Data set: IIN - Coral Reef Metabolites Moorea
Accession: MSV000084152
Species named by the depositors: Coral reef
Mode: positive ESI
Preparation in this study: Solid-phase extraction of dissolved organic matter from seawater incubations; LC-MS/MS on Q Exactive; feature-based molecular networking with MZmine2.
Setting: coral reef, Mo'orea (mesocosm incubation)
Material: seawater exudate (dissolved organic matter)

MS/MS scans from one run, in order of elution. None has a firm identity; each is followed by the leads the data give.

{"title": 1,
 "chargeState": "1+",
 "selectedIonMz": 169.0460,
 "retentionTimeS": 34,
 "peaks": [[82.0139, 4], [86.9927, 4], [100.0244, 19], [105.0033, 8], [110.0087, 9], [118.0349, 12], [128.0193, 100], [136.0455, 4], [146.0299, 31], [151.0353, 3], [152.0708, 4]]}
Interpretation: Probably not a sample metabolite as such: magnesium adduct ion, MgC5H9N2O3+.

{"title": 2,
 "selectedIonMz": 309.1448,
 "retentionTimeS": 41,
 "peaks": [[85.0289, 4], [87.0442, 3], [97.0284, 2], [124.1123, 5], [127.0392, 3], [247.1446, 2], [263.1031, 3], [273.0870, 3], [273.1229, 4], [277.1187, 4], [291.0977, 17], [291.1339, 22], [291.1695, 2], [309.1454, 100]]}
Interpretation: Best ion formula, uncertain: C15H21N2O5+. The call may need more than this one scan.
Assigned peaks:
85.0289 C4H5O2+
87.0442 C4H7O2+
97.0284 C5H5O2+
124.1123 C8H14N+
127.0392 C6H7O3+
247.1446 C14H19N2O2+ loss of CH2O3
263.1031 C13H15N2O4+ loss of C2H6O
273.1229 C15H17N2O3+ loss of 2 H2O
277.1187 C14H17N2O4+ loss of CH4O
291.1339 C15H19N2O4+ loss of H2O
309.1454 precursor
Candidates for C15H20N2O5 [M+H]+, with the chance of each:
COC(=O)CC(N)C(=O)NC(Cc1ccccc1)C(=O)OC (12%)
something else (88%)

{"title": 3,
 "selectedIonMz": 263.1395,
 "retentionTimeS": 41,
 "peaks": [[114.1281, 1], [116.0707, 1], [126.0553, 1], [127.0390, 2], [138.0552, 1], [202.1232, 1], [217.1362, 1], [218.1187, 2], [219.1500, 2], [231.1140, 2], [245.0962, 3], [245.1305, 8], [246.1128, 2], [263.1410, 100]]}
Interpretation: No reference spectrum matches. Formula: undetermined. Neutral losses: NH3 to 246.1128, CH4O to 231.1140, CO2 to 219.1500, CH3NO to 218.1187. Fragments with one fitting formula: 138.0552 C7H8NO2+, 127.0390 C6H7O3+, 126.0553 C6H8NO2+, 116.0707 C5H10NO2+, 114.1281 C7H16N+.

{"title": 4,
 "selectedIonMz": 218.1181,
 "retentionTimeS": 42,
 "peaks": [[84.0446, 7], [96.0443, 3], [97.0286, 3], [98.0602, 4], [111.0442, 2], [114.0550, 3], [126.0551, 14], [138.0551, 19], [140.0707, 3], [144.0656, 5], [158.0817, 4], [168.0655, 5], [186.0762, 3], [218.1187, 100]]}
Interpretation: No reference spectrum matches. Candidate ion formulas, none certain: C13H16NO2+ 0.84. If C13H16NO2+: main product ions: 140.0707 C7H10NO2+, 138.0551 C7H8NO2+, 126.0551 C6H8NO2+, 114.0550 C5H8NO2+, 111.0442 C6H7O2+, 98.0602 C5H8NO+, 97.0286 C5H5O2+, 96.0443 C5H6NO+, 84.0446 C4H6NO+. Neutral losses: C6H6 to 140.0707.

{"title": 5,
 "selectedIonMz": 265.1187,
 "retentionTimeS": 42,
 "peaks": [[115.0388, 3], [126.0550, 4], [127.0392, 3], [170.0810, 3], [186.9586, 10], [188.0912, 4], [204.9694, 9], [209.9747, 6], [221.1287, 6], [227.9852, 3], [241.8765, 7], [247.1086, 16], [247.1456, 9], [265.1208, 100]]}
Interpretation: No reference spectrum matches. Formula: undetermined. Neutral losses: H2O to 247.1086, CO2 to 221.1287. Fragments with one fitting formula: 127.0392 C6H7O3+, 126.0550 C6H8NO2+, 115.0388 C5H7O3+.

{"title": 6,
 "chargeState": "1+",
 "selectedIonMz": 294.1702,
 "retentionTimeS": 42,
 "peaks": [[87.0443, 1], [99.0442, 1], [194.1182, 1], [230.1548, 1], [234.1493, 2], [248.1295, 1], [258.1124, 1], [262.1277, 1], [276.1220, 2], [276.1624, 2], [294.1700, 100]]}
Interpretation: Ion formula C16H24NO4+; adduct and structure open.

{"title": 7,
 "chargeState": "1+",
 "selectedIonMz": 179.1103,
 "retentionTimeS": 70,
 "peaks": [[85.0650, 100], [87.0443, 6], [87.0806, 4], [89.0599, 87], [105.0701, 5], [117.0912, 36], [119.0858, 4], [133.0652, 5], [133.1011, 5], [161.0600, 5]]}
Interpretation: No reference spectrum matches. Candidate ion formulas, none certain: C8H19O2S+ 0.87. If right, neutral C8H18O2S, [M+H]+. If C8H19O2S+: peaks explained: 117.0912 C6H13O2+, 87.0806 C5H11O+, 87.0443 C4H7O2+, 85.0650 C5H9O+.

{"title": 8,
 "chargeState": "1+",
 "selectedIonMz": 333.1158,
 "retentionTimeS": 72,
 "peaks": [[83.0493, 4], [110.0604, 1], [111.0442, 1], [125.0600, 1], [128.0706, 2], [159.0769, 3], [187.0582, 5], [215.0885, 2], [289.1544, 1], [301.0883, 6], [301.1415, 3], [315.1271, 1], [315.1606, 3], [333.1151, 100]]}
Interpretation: Best ion formula, uncertain: C12H22NaO9+.

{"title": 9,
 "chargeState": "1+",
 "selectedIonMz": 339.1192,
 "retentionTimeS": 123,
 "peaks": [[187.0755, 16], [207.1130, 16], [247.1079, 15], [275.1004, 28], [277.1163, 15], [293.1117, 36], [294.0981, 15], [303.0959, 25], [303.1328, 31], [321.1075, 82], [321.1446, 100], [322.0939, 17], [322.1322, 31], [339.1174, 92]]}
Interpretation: Ion formula C15H19N2O7+; adduct and structure open.

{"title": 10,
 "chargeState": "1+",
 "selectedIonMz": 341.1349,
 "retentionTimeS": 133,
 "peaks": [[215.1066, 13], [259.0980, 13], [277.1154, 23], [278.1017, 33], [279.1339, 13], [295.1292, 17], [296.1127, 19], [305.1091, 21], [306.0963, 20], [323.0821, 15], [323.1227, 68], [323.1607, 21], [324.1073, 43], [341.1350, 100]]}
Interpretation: Ion formula C15H21N2O7+; adduct and structure open.
Assigned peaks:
215.1066 C14H15O2+
278.1017 C14H16NO5+ loss of CH5NO2
279.1339 C14H19N2O4+ loss of CH2O3
295.1292 C14H19N2O5+ loss of CH2O2
296.1127 C14H18NO6+ loss of CH3NO
306.0963 C15H16NO6+ loss of H2O + NH3
324.1073 C15H18NO7+ loss of NH3
341.1350 precursor

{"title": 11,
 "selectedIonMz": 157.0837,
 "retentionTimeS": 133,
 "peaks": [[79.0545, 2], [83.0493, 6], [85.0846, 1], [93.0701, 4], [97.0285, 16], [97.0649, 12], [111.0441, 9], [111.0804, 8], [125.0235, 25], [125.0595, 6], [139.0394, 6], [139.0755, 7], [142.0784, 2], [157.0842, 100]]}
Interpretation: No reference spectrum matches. Formula: undetermined. Fragments with one fitting formula: 111.0441 C6H7O2+, 97.0285 C5H5O2+, 83.0493 C5H7O+.

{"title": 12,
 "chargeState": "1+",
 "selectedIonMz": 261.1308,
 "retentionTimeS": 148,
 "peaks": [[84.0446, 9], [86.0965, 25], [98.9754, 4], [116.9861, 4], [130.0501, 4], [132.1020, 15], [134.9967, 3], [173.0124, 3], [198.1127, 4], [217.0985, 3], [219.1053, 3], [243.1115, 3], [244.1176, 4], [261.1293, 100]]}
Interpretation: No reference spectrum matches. Formula: undetermined. Fragments with one fitting formula: 132.1020 C6H14NO2+, 86.0965 C5H12N+, 84.0446 C4H6NO+.

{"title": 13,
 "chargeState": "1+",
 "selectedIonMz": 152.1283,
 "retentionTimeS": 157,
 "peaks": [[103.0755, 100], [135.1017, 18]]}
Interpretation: Tentatively Diglyme, COCCOCCOC (C6H14O3, [M+NH4]+).
Assigned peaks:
103.0755 C5H11O2+ loss of CH7NO
135.1017 C6H15O3+ loss of NH3
Candidates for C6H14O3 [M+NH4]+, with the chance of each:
Diglyme, COCCOCCOC (65%)
1,2,3-Trimethoxypropane, COCC(COC)OC (4%)
something else (31%)

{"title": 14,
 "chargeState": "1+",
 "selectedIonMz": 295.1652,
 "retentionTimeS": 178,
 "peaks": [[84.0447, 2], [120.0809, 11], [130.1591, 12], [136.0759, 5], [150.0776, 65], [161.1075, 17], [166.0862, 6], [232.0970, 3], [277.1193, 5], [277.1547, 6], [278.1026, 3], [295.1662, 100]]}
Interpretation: Best ion formula, uncertain: C15H23N2O4+.

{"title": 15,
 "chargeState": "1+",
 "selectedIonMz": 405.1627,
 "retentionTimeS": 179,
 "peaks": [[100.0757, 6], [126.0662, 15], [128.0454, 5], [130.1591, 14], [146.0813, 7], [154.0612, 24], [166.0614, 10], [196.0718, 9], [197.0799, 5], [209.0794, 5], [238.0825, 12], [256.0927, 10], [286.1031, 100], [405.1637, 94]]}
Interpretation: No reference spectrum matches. Candidate ion formulas, none certain: C15H25N4O9+ 0.17. Fragments with one fitting formula: 154.0612 C6H8N3O2+, 146.0813 C6H12NO3+, 130.1591 C8H20N+, 126.0662 C5H8N3O+, 100.0757 C5H10NO+.

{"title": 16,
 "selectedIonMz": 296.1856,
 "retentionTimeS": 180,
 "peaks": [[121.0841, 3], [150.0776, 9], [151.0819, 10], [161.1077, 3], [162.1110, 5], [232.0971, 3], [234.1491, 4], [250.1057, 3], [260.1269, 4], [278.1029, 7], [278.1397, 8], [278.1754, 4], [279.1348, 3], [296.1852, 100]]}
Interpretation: Best ion formula, uncertain: C16H26NO4+. This scan alone may not settle the call.

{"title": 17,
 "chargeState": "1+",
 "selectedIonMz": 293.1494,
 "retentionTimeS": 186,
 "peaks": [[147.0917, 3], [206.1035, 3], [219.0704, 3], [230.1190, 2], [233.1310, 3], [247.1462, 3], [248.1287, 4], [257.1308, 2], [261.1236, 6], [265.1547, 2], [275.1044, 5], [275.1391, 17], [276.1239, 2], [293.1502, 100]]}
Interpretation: Ion C15H21N2O4+, likely [M+H]+ of C15H20N2O4; structure open.
Assigned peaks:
147.0917 C9H11N2+
248.1287 C14H18NO3+ loss of CH3NO
261.1236 C14H17N2O3+ loss of CH4O
265.1547 C14H21N2O3+ loss of CO
275.1391 C15H19N2O3+ loss of H2O
276.1239 C15H18NO4+ loss of NH3
293.1502 precursor

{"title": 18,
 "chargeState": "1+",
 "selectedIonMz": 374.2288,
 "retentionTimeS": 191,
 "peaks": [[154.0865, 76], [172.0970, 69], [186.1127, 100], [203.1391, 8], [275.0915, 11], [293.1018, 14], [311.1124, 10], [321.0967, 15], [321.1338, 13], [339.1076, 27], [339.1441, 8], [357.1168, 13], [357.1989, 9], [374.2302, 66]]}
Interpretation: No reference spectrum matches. Candidate ion formulas, none certain: C17H32N3O6+ 0.93. If right, neutral C17H31N3O6, [M+H]+. If C17H32N3O6+: fragments: 203.1391 C9H19N2O3+, 186.1127 C9H16NO3+, 172.0970 C8H14NO3+, 154.0865 C8H12NO2+.

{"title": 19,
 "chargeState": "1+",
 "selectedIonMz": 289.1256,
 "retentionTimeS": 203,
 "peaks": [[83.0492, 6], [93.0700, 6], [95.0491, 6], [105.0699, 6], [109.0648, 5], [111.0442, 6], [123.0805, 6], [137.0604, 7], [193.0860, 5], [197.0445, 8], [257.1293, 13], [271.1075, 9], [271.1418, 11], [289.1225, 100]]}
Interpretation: Ion C11H22NaO7+, likely [M+Na]+ of C11H22O7; structure open. This ion alone may not settle the call.
Assigned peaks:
83.0492 C5H7O+
93.0700 C7H9+
95.0491 C6H7O+
105.0699 C8H9+
109.0648 C7H9O+
111.0442 C6H7O2+
123.0805 C8H11O+
137.0604 C8H9O2+
193.0860 C11H13O3+ loss of H9NaO4

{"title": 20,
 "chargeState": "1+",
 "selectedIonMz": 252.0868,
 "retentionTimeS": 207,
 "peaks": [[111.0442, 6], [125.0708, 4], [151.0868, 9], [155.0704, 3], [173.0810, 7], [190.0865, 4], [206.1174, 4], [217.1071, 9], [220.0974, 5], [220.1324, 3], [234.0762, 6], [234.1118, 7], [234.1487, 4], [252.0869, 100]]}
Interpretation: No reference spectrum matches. Formula: undetermined. Neutral losses: H2O to 234.0762. Fragments with one fitting formula: 155.0704 C8H11O3+, 111.0442 C6H7O2+.

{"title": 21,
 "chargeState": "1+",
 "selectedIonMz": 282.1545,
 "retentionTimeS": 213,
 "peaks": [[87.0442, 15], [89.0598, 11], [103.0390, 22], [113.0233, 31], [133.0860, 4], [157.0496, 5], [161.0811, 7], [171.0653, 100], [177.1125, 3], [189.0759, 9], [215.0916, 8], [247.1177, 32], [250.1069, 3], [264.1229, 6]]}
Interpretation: Ion C11H24NO7+, likely [M+NH4]+ of C11H20O7; structure open.
Assigned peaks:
87.0442 C4H7O2+
89.0598 C4H9O2+
103.0390 C4H7O3+
113.0233 C5H5O3+
133.0860 C6H13O3+
161.0811 C7H13O4+
171.0653 C8H11O4+
189.0759 C8H13O5+ loss of C3H11NO2
215.0916 C10H15O5+ loss of CH9NO2
247.1177 C11H19O6+ loss of H2O + NH3

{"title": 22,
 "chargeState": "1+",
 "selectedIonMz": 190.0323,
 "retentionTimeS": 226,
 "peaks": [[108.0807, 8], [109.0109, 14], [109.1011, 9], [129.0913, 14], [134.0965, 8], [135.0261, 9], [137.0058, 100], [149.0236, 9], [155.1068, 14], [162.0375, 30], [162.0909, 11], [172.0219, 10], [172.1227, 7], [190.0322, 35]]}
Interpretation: Best ion formula, uncertain: C10H8NOS+. The call may need more than this one scan.
Assigned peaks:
109.0109 C6H5S+ loss of C4H3NO
135.0261 C8H7S+ loss of C2HNO
137.0058 C7H5OS+ loss of C3H3N
162.0375 C9H8NS+ loss of CO
172.0219 C10H6NS+ loss of H2O
190.0322 precursor

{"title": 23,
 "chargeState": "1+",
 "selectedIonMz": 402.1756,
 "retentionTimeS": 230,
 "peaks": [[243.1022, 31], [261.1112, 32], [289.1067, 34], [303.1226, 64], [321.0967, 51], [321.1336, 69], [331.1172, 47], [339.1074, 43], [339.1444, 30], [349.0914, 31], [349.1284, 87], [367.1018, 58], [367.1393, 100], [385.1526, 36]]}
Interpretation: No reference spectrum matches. Candidate ion formulas, none certain: C18H28NO9+ 0.74. If right, neutral C18H24O9, [M+NH4]+. If C18H28NO9+: peaks explained: 367.1393 C18H23O8+, 349.1284 C18H21O7+, 339.1444 C17H23O7+, 339.1074 C16H19O8+, 331.1172 C18H19O6+, 321.1336 C17H21O6+, 321.0967 C16H17O7+, 303.1226 C17H19O5+, 289.1067 C16H17O5+, 243.1022 C15H15O3+. Neutral losses: H2O + NH3 to 367.1393.

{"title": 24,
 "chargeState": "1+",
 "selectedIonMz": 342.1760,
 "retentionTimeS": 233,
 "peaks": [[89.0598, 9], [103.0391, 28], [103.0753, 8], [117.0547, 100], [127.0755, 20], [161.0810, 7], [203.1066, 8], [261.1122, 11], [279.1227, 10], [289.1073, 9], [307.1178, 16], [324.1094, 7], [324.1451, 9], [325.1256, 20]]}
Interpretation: [M+NH4]+ of C13H24O9; a weak lead is COC(=O)COCCOCCOCCOCCOCC(=O)O or something close to it. Likely class: Carboxylic acids and derivatives.
Assigned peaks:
89.0598 C4H9O2+
103.0391 C4H7O3+
103.0753 C5H11O2+
117.0547 C5H9O3+
127.0755 C7H11O2+
161.0810 C7H13O4+
Candidates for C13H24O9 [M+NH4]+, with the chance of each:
COC(=O)COCCOCCOCCOCCOCC(=O)O (24%)
something else (76%)

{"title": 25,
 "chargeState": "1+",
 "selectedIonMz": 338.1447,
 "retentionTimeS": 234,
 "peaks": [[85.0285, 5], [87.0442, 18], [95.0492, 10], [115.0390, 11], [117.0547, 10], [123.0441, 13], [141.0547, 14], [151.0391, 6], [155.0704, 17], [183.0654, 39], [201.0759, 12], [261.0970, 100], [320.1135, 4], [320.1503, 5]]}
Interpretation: Best ion formula, uncertain: C13H24NO9+.
Assigned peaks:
85.0285 C4H5O2+
87.0442 C4H7O2+
95.0492 C6H7O+
115.0390 C5H7O3+
117.0547 C5H9O3+
123.0441 C7H7O2+
141.0547 C7H9O3+
151.0391 C8H7O3+
155.0704 C8H11O3+
183.0654 C9H11O4+
201.0759 C9H13O5+
261.0970 C11H17O7+ loss of C2H7NO2

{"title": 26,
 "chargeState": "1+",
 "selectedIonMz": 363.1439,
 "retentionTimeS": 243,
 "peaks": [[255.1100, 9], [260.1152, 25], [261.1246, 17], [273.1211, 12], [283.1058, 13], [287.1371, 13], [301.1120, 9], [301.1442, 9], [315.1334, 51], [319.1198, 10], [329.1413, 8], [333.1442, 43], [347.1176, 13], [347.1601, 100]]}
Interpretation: Ion C19H23O7+, likely [M+H]+ of C19H22O7; structure open. Some main peaks are unassigned, so the spectrum may be mixed.

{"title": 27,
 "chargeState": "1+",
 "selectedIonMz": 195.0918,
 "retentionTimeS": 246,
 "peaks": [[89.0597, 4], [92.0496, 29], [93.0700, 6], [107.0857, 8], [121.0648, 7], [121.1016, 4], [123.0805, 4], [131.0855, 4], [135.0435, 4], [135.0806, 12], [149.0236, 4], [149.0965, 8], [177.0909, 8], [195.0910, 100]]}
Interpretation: Ion formula C13H11N2+; adduct and structure open.

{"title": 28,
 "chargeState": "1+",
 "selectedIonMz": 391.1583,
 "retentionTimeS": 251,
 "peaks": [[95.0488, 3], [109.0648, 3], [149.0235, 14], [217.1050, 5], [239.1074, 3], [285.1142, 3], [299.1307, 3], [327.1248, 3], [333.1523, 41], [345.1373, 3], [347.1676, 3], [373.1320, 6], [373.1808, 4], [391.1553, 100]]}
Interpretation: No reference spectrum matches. Formula: undetermined. Fragments with one fitting formula: 109.0648 C7H9O+.

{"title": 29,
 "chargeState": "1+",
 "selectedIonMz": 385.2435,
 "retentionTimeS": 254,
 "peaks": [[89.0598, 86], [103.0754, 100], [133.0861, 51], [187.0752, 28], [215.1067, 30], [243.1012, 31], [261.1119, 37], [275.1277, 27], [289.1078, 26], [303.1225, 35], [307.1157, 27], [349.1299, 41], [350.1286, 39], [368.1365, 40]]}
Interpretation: Best ion formula, uncertain: C17H37O9+.
Assigned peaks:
89.0598 C4H9O2+
103.0754 C5H11O2+
133.0861 C6H13O3+
187.0752 C12H11O2+
Candidates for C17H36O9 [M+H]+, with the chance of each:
COCCOCCOCCOCCOCCOCCOCCOCCO (38%)
OCCOCCCOCCOCCOCCOCCOCCOCCO (in silico) (3%)
something else (59%)
